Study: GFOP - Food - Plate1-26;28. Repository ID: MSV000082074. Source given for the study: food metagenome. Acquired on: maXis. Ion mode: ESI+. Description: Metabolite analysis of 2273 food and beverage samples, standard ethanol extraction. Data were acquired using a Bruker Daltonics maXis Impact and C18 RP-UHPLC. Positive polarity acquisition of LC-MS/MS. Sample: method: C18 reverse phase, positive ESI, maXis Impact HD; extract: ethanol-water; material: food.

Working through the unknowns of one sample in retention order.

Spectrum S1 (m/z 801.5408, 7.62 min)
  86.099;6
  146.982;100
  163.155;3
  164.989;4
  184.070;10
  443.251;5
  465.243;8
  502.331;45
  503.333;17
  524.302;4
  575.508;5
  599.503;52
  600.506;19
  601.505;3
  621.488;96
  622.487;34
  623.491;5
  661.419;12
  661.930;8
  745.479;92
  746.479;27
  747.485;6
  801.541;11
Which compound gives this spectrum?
Best ion formula, uncertain: C42H78N2O10P+. This ion alone may not settle the call. Estimated probability 0.52.
Assigned peaks: m/z 801.541 C42H78N2O10P+ precursor; m/z 746.479 C38H71N2O10P+•; m/z 745.479 C38H70N2O10P+ (C4H8 lost); m/z 661.419 C33H62N2O9P+; m/z 502.331 C26H49NO6P+; m/z 443.251 C18H40N2O8P+

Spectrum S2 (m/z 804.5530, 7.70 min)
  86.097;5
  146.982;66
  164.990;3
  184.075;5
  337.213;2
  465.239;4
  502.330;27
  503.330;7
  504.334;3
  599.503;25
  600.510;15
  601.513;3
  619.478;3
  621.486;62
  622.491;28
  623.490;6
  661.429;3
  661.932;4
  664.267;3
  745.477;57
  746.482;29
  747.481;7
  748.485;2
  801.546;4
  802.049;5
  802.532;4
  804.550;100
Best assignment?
A weak lead: PC 36:4, C44H80NO8P, [M+Na]+. Estimated probability 0.59.
Assigned peaks: m/z 804.550 C44H80NNaO8P+ precursor; m/z 746.482 C41H72NaO8P+•; m/z 745.477 C41H71NaO8P+ (C3H9N lost); m/z 503.330 C30H48O4P+; m/z 502.330 C26H49NO6P+; m/z 146.982 C2H5NaO4P+; m/z 86.097 C5H12N+

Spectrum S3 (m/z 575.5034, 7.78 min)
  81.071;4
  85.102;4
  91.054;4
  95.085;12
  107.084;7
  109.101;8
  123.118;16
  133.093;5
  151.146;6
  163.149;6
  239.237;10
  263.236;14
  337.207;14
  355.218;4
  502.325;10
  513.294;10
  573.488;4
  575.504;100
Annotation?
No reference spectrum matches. No confident formula. Small ions: 163.149 C12H19+, 109.101 C8H13+, 107.084 C8H11+, 95.085 C7H11+, 91.054 C7H7+, 85.102 C6H13+. Possible markers: 91.054 (benzyl or tropylium).

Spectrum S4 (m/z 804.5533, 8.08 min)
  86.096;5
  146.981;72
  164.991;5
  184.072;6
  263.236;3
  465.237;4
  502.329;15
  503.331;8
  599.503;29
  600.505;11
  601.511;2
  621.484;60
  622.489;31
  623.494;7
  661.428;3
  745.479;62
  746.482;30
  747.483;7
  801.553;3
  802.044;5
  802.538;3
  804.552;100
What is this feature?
A weak lead: PC 36:4, C44H80NO8P, [M+Na]+. Estimated probability 0.59.
Assigned peaks: m/z 804.552 C44H80NNaO8P+ precursor; m/z 745.479 C41H71NaO8P+ (C3H9N lost); m/z 622.489 C35H70NNaO4P+; m/z 502.329 C26H49NO6P+; m/z 164.991 C2H7NaO5P+; m/z 146.981 C2H5NaO4P+; m/z 86.096 C5H12N+

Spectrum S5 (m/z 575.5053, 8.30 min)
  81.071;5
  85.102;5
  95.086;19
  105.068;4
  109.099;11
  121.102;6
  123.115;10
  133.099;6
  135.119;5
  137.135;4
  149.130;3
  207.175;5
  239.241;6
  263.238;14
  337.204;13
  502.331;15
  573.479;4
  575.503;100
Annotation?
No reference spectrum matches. No confident formula. Small ions: 121.102 C9H13+, 85.102 C6H13+, 81.071 C6H9+.

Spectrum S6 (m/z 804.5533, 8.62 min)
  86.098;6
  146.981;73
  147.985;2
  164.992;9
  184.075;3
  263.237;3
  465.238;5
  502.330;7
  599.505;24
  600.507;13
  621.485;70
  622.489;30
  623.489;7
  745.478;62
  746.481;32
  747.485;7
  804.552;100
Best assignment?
A weak lead: PC 36:4, C44H80NO8P, [M+Na]+. Estimated probability 0.59.
Assigned peaks: m/z 804.552 C44H80NNaO8P+ precursor; m/z 746.481 C41H72NaO8P+•; m/z 745.478 C41H71NaO8P+ (C3H9N lost); m/z 502.330 C26H49NO6P+; m/z 263.237 C18H31O+; m/z 164.992 C2H7NaO5P+; m/z 146.981 C2H5NaO4P+

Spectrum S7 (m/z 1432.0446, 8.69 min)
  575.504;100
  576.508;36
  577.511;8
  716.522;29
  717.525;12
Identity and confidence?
Ion formula C78H149N2O16P2+; adduct and structure open. This ion alone may not settle the call. Some main peaks are unassigned, so the spectrum may be mixed.

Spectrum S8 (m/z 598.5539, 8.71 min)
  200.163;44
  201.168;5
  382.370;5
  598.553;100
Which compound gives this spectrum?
Best ion formula, uncertain: C35H72N3O4+. Estimated probability 0.50.
Assigned peaks: m/z 598.553 C35H72N3O4+ precursor; m/z 200.163 C11H22NO2+

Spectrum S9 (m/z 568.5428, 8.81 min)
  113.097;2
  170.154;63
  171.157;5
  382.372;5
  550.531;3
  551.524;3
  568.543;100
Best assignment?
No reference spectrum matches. Tentative formulas, best first: C39H70NO+ (41% of fragment height); C34H70N3O3+ (56% of fragment height). If right, neutral C39H69NO, [M+H]+. Assuming C39H70NO+: assigned ions: 550.531 C39H68N+, 170.154 C10H20NO+.

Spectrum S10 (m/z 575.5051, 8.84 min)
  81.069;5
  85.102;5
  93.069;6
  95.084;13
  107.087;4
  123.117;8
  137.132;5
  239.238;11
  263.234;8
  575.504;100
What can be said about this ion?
Best ion formula, uncertain: C37H67O4+. Estimated probability 0.76.
Assigned peaks: m/z 575.504 C37H67O4+ precursor; m/z 137.132 C10H17+; m/z 123.117 C9H15+; m/z 95.084 C7H11+; m/z 93.069 C7H9+; m/z 85.102 C6H13+; m/z 81.069 C6H9+

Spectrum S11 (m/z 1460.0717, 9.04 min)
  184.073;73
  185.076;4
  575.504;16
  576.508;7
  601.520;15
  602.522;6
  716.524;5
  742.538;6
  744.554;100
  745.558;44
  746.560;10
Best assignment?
Best ion formula, uncertain: C80H153N2O16P2+. This ion alone may not settle the call. Some main peaks are unassigned, so the spectrum may be mixed.

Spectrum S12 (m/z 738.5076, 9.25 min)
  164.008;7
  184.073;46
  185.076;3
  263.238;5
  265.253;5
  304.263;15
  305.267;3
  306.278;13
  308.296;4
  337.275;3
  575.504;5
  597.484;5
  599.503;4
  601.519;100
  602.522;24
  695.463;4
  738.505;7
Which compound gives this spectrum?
Likely formula C39H74NO8P ([M+Na]+, ion C39H74NNaO8P+). Class: Glycerophospholipids. Estimated probability 0.83.
Assigned peaks: m/z 738.505 C39H74NNaO8P+ precursor; m/z 597.484 C37H66NaO4+; m/z 575.504 C37H67O4+; m/z 306.278 C20H36NO+; m/z 304.263 C20H34NO+; m/z 265.253 C18H33O+; m/z 263.238 C18H31O+; m/z 164.008 C2H8NNaO4P+

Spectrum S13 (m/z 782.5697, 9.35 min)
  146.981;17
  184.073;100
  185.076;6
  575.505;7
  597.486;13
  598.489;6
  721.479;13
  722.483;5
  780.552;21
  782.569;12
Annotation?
Best ion formula, uncertain: C44H81NO8P+. Class: Glycerophospholipids. Estimated probability 0.70.
Assigned peaks: m/z 782.569 C44H81NO8P+ precursor; m/z 575.505 C37H67O4+

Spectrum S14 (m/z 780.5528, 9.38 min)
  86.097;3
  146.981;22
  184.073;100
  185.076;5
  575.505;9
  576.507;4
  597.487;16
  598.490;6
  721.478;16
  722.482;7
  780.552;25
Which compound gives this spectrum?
Best ion formula, uncertain: C42H80NNaO8P+. Class: Glycerophospholipids. Estimated probability 0.62.
Assigned peaks: m/z 780.552 C42H80NNaO8P+ precursor; m/z 721.478 C39H71NaO8P+ (C3H9N lost); m/z 146.981 C2H5NaO4P+

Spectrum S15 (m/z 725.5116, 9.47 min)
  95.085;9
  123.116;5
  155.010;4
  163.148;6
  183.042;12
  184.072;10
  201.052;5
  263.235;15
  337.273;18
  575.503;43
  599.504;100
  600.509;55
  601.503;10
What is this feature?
Likely formula C41H73O8P ([M+H]+, ion C41H74O8P+). Estimated probability 0.94.
Assigned peaks: m/z 600.509 C39H68O4+•; m/z 599.504 C39H67O4+; m/z 575.503 C37H67O4+; m/z 337.273 C21H37O3+; m/z 201.052 C5H14O6P+; m/z 183.042 C5H12O5P+; m/z 163.148 C12H19+; m/z 155.010 C3H8O5P+; m/z 123.116 C9H15+; m/z 95.085 C7H11+
Chance of each structure for C41H73O8P [M+H]+: CCCCCC=CCC=CCCCCCCCC(=O)OCC(COP(=O)(O)OCC)OC(=O)CCCCCCCC=CCC=CCCCCC 0.30; CCC=CCC=CCC=CCCCCCCCCCC(=O)OC(COC(=O)CCCCCCCC=CCCCCCC)COP(=O)(O)OCC 0.09; other 0.61

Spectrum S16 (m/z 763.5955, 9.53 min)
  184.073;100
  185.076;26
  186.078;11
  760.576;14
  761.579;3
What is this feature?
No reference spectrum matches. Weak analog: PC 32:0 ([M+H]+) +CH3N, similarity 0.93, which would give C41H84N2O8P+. No confident formula.

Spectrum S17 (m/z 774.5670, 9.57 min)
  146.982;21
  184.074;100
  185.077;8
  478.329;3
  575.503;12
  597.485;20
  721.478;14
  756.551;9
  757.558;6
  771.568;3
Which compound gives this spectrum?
Likely formula C42H80NO9P ([M+H]+, ion C42H81NO9P+). Class: Glycerophospholipids. Estimated probability 0.91.
Assigned peaks: m/z 756.551 C42H79NO8P+ (H2O lost); m/z 575.503 C37H67O4+

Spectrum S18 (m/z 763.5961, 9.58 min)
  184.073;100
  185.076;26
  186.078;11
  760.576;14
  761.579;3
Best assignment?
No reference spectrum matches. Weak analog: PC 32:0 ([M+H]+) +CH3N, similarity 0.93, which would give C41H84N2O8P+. No confident formula.

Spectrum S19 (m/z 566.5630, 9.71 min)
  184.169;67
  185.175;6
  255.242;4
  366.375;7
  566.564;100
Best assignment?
Likely formula C35H71N3O2 ([M+H]+, ion C35H72N3O2+). Class: Fatty Acyls. This scan alone may not settle the call. Estimated probability 0.80.
Assigned peaks: m/z 566.564 C35H72N3O2+ precursor; m/z 255.242 C15H31N2O+; m/z 184.169 C11H22NO+
Chance of each structure for C35H71N3O2 [M+H]+: CCCCCCCCCCCCCCCCCCCC(=O)NCCCCNCCCNC(=O)CCCCCCC (in silico) 0.10; other 0.90
